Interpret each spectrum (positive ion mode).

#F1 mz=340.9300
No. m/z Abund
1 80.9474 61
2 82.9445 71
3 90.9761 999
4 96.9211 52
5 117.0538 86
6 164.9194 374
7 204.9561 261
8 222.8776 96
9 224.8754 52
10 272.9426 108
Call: Reads as inorganic or metal-containing ion. (p = 0.80). Eluted at 36 s.

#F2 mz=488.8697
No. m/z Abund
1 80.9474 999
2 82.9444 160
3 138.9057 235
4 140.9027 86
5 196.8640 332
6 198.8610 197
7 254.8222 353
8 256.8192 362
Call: Reads as inorganic or metal-containing ion. (p = 0.80). Eluted at 37 s.

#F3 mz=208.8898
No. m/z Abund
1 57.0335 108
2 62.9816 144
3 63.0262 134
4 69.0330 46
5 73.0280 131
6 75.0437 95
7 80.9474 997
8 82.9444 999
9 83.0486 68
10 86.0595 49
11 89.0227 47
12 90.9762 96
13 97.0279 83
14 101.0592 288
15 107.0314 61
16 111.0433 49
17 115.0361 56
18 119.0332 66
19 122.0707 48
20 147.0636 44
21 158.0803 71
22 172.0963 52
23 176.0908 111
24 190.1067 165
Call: No confident formula. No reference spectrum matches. Eluted at 38 s.

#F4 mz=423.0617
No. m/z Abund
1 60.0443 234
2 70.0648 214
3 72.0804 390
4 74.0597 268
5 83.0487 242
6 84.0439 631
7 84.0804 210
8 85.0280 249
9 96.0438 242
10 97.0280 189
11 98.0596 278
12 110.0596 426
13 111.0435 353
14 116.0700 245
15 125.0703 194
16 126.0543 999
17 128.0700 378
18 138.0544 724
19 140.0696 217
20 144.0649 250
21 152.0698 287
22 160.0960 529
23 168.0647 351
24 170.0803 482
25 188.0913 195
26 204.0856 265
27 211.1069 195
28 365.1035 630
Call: Fragments with one fitting formula: 170.0803 C8H12NO3+, 168.0647 C8H10NO3+, 160.0960 C7H14NO3+, 152.0698 C8H10NO2+, 144.0649 C6H10NO3+, 140.0696 C7H10NO2+, 138.0544 C7H8NO2+, 128.0700 C6H10NO2+, 126.0543 C6H8NO2+, 125.0703 C6H9N2O+, 116.0700 C5H10NO2+, 111.0435 C6H7O2+, 110.0596 C6H8NO+, 98.0596 C5H8NO+, 97.0280 C5H5O2+, 96.0438 C5H6NO+, 85.0280 C4H5O2+, 84.0804 C5H10N+, 84.0439 C4H6NO+, 83.0487 C5H7O+, 74.0597 C3H8NO+, 72.0804 C4H10N+, 70.0648 C4H8N+, 60.0443 C2H6NO+. Possible markers: 84.0804 (lysine or pipecolate immonium), 84.0439 (glutamate or glutamine fragment), 70.0648 (proline immonium). Candidate ion formulas, none certain: C21H15N2O6S+ (score 0.18, explains 94%). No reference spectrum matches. Eluted at 39 s.

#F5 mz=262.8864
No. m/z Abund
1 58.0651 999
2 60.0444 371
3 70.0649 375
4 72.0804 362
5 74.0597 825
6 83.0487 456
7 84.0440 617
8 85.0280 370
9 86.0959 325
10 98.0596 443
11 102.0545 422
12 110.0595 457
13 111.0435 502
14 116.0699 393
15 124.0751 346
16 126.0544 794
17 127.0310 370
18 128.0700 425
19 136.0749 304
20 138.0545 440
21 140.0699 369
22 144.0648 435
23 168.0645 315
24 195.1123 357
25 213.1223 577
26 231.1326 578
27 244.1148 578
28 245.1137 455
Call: Fragments with one fitting formula: 60.0444 C2H6NO+, 58.0651 C3H8N+. No confident formula. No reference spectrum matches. Eluted at 40 s.

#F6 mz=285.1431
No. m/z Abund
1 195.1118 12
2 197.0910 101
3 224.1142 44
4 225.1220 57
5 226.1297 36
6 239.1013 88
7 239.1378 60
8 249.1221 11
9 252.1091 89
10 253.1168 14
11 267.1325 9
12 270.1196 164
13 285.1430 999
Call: [M+H]+ of C13H20N2O5, probably Palythene, CC=CNC1=C(OC)C(=NCC(=O)O)CC(O)(CO)C1. Class: Carboxylic acids and derivatives. (p = 0.76). Eluted at 55 s.
Ranked candidates for C13H20N2O5 [M+H]+: Palythene, CC=CNC1=C(OC)C(=NCC(=O)O)CC(O)(CO)C1: 0.76; something else: 0.24
Peak assignments: 285.1430 = C13H21N2O5+ precursor; 270.1196 = C12H18N2O5+•; 267.1325 = C13H19N2O4+; 253.1168 = C12H17N2O4+; 252.1091 = C12H16N2O4+•; 249.1221 = C13H17N2O3+; 239.1378 = C12H19N2O3+; 239.1013 = C11H15N2O4+; 226.1297 = C11H18N2O3+•; 225.1220 = C11H17N2O3+; 224.1142 = C11H16N2O3+•; 197.0910 = C9H13N2O3+; 195.1118 = C10H15N2O2+

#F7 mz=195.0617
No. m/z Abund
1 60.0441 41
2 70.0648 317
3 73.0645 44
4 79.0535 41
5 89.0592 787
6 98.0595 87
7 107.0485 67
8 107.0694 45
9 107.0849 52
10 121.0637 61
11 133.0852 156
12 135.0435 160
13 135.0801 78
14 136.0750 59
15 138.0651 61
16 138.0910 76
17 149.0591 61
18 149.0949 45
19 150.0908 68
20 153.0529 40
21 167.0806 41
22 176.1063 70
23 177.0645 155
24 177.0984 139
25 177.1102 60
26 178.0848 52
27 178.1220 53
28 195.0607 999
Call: Fragments with one fitting formula: 138.0651 C6H8N3O+, 107.0694 C4H11O3+, 89.0592 C4H9O2+, 79.0535 C6H7+, 73.0645 C4H9O+, 60.0441 C2H6NO+. Possible markers: 89.0592 (polyethylene glycol unit). No confident formula. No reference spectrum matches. Eluted at 135 s.

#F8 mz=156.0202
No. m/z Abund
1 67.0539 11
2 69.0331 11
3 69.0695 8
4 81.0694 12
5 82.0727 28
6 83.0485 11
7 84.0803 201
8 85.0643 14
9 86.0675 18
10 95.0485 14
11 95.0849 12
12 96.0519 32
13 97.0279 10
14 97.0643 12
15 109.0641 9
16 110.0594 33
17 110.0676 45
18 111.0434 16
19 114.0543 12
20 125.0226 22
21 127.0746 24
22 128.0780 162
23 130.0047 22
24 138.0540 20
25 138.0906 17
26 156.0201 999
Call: Fragments with one fitting formula: 95.0485 C6H7O+, 69.0331 C4H5O+, 67.0539 C5H7+. No confident formula. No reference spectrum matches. Eluted at 135 s.

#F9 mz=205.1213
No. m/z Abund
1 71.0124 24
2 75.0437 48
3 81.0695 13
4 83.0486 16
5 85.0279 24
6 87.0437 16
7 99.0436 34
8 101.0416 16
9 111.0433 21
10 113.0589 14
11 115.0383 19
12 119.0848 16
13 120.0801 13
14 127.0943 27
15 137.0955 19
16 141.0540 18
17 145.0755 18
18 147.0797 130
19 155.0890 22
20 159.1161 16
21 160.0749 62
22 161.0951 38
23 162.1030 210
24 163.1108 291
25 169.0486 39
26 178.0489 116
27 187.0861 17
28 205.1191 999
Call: Neutral losses: C2H2O to 163.1108. Candidate ion formulas, none certain: C13H17O2+ (score 0.56, explains 62%). Assuming C13H17O2+: fragments: 163.1108 C11H15O+, 161.0951 C11H13O+, 159.1161 C12H15+, 147.0797 C10H11O+, 137.0955 C9H13O+, 119.0848 C9H11+, 113.0589 C6H9O2+, 111.0433 C6H7O2+, 99.0436 C5H7O2+, 87.0437 C4H7O2+, 85.0279 C4H5O2+, 83.0486 C5H7O+, 81.0695 C6H9+, 75.0437 C3H7O2+, 71.0124 C3H3O2+. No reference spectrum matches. Eluted at 138 s.

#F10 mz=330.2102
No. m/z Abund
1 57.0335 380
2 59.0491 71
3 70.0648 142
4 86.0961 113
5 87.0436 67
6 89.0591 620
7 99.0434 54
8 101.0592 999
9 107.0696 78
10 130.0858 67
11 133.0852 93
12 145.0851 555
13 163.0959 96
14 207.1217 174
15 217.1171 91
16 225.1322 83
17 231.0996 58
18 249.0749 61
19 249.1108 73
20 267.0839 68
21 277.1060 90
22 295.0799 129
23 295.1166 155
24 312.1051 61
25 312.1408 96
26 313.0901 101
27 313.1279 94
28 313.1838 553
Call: C13H32NO8+; most likely C13H28O8 as [M+NH4]+. No structure assigned. (p = 0.90). Eluted at 153 s.
Ranked candidates for C13H28O8 [M+NH4]+: OCCOCCOCCOCC(O)COCCOCCO (in silico): 0.07; OCCOCCOCCOCCOCC(O)COCCO (in silico): 0.04; pentaerythritol ethoxylate (3/4 EO/OH), OCCOCC(COCCO)(COCCO)COCCO: 0.03; something else: 0.86
Peak assignments: 313.1838 = C13H29O8+; 225.1322 = C9H21O6+; 163.0959 = C7H15O4+; 145.0851 = C7H13O3+; 133.0852 = C6H13O3+; 107.0696 = C4H11O3+; 101.0592 = C5H9O2+; 99.0434 = C5H7O2+; 89.0591 = C4H9O2+; 87.0436 = C4H7O2+; 59.0491 = C3H7O+; 57.0335 = C3H5O+

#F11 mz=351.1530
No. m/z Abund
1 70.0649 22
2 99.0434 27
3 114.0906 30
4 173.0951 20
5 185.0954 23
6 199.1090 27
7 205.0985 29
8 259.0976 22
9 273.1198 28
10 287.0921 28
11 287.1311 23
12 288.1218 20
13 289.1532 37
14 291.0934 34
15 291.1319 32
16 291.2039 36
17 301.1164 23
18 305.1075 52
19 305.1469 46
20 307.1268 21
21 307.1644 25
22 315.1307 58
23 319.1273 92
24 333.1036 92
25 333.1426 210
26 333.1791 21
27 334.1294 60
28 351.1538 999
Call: Best ion formula, uncertain: C17H23N2O6+. (p = 0.75). Eluted at 162 s.
Peak assignments: 351.1538 = C17H23N2O6+ precursor; 333.1426 = C17H21N2O5+; 319.1273 = C16H19N2O5+; 307.1644 = C16H23N2O4+; 307.1268 = C15H19N2O5+; 305.1469 = C16H21N2O4+; 301.1164 = C16H17N2O4+; 291.1319 = C15H19N2O4+; 289.1532 = C16H21N2O3+; 288.1218 = C16H18NO4+; 273.1198 = C12H19NO6+•; 185.0954 = C13H13O+; 173.0951 = C12H13O+; 114.0906 = C6H12NO+; 99.0434 = C5H7O2+; 70.0649 = C4H8N+

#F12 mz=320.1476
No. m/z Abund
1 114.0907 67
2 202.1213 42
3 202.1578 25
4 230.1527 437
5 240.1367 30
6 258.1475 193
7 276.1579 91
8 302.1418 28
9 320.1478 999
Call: C17H22NO5+; most likely C17H21NO5 as [M+H]+. No structure assigned. (p = 0.86). Eluted at 163 s.
Peak assignments: 320.1478 = C17H22NO5+ precursor; 276.1579 = C16H22NO3+; 258.1475 = C16H20NO2+; 240.1367 = C16H18NO+; 230.1527 = C15H20NO+; 202.1578 = C14H20N+; 202.1213 = C13H16NO+; 114.0907 = C6H12NO+

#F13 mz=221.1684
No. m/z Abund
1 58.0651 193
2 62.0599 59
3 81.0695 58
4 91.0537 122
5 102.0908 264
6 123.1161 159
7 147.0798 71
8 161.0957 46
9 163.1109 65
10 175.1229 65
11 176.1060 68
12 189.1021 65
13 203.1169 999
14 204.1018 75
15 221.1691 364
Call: Fragments with one fitting formula: 102.0908 C5H12NO+, 62.0599 C2H8NO+, 58.0651 C3H8N+. No confident formula. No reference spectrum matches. Eluted at 171 s.

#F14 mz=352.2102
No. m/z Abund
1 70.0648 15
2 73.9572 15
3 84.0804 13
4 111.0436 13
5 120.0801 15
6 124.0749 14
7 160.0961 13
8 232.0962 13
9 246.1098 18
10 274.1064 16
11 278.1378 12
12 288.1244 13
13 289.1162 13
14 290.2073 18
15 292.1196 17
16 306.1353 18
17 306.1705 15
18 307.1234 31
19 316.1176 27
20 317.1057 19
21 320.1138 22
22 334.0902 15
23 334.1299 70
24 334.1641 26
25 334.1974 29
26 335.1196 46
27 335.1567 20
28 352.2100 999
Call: Fragments with one fitting formula: 160.0961 C7H14NO3+, 124.0749 C7H10NO+, 120.0801 C8H10N+, 111.0436 C6H7O2+, 84.0804 C5H10N+, 70.0648 C4H8N+. Possible markers: 120.0801 (phenylalanine immonium), 84.0804 (lysine or pipecolate immonium), 70.0648 (proline immonium). No confident formula. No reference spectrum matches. Eluted at 180 s.

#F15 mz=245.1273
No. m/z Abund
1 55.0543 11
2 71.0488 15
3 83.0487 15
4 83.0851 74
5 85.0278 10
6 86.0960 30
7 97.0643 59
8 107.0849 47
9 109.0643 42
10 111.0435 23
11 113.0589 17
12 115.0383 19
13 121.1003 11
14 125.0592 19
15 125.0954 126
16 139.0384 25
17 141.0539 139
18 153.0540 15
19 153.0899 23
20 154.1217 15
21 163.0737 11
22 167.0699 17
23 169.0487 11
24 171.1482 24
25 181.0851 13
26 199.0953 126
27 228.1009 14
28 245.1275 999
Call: The ion is C14H17N2O2+. This ion alone may not settle the call. (p = 0.90). Eluted at 183 s.
Peak assignments: 245.1275 = C14H17N2O2+ precursor; 228.1009 = C14H14NO2+; 163.0737 = C10H11O2+; 153.0899 = C9H13O2+; 125.0954 = C8H13O+; 125.0592 = C7H9O2+; 121.1003 = C9H13+; 113.0589 = C6H9O2+; 111.0435 = C6H7O2+; 109.0643 = C7H9O+; 107.0849 = C8H11+; 97.0643 = C6H9O+; 86.0960 = C5H12N+; 85.0278 = C4H5O2+; 83.0851 = C6H11+; 83.0487 = C5H7O+; 71.0488 = C4H7O+; 55.0543 = C4H7+

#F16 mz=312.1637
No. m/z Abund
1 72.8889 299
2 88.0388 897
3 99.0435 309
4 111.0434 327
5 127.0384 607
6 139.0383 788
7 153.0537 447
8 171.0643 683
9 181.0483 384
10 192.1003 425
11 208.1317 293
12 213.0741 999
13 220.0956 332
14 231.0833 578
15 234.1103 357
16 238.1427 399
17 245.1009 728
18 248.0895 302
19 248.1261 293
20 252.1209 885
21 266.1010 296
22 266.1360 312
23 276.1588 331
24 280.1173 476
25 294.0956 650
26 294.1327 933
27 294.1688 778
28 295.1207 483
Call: Best ion formula, uncertain: C12H26NO8+. This spectrum alone may not be enough to confirm it. Eluted at 184 s.

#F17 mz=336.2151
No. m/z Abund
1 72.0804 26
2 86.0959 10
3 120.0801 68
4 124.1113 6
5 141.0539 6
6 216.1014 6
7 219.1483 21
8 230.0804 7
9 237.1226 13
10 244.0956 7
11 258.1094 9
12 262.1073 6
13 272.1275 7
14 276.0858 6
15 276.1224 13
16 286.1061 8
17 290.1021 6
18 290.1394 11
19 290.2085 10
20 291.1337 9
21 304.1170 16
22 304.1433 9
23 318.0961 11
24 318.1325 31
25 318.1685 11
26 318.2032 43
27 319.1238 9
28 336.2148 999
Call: Best ion formula, uncertain: C19H30NO4+. Eluted at 221 s.

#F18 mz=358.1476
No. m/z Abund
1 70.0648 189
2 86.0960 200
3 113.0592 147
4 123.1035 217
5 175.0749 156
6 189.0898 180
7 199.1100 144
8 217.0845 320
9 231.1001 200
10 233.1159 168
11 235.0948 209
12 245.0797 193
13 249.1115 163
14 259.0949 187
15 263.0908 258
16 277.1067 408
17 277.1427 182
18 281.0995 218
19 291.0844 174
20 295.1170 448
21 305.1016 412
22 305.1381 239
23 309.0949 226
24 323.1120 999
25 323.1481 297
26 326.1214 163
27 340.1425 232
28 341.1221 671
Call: The ion is C16H24NO8+. (p = 1.00). Eluted at 222 s.
Peak assignments: 341.1221 = C16H21O8+; 326.1214 = C15H20NO7+; 309.0949 = C15H17O7+; 291.0844 = C15H15O6+; 281.0995 = C14H17O6+; 263.0908 = C14H15O5+; 259.0949 = C15H15O4+; 249.1115 = C14H17O4+; 245.0797 = C14H13O4+; 235.0948 = C13H15O4+; 233.1159 = C14H17O3+; 231.1001 = C14H15O3+; 217.0845 = C13H13O3+; 199.1100 = C14H15O+; 189.0898 = C12H13O2+; 175.0749 = C11H11O2+; 113.0592 = C6H9O2+

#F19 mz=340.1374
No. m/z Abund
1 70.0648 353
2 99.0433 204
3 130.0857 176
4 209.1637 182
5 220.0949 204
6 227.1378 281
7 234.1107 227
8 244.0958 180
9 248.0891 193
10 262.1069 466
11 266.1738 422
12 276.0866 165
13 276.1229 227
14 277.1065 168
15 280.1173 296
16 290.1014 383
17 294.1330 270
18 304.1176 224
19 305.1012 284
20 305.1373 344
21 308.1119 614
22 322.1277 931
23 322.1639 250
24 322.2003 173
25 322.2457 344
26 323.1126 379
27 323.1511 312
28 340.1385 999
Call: The ion is C16H22NO7+. Eluted at 223 s.

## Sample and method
Listed for the study as a whole: environmental samples, Synechococcus
Instrument: Q Exactive Plus
Preparation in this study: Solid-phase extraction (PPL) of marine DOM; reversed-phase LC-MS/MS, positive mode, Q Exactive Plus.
Method: positive mode MS2, Q Exactive Plus
Material: marine dissolved organic matter
Project: DOM Inter-Laboratory-LCMS-2021-Lab030
Accession: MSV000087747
